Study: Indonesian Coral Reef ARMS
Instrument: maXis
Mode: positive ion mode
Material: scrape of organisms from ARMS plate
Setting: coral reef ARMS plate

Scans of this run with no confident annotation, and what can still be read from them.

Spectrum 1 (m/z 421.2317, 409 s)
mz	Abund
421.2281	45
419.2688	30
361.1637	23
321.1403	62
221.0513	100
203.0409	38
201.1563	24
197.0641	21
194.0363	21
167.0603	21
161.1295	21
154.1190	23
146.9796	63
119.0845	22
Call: Ion formula probably C18H39NaO7P+. Much of the strong signal is not assigned to this ion.

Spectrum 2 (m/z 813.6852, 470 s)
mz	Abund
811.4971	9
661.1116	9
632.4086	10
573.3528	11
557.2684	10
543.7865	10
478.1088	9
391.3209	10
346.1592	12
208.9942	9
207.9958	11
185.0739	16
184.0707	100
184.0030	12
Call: Ion formula probably C47H94N2O6P+.

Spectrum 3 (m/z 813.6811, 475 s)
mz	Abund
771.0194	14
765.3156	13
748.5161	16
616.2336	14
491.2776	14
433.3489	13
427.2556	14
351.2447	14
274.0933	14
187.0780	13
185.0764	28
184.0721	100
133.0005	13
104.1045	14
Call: Tentatively the lipid SM 42:2;O2 (C47H93N2O6P, [M+H]+).

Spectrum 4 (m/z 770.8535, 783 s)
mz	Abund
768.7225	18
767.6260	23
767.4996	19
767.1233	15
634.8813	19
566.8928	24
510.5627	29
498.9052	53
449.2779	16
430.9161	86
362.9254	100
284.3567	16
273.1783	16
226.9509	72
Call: Probably not a sample metabolite as such: salt cluster ion, C11H7O18F6Na10+. A better scan would help confirm this. Confidence 0.87.
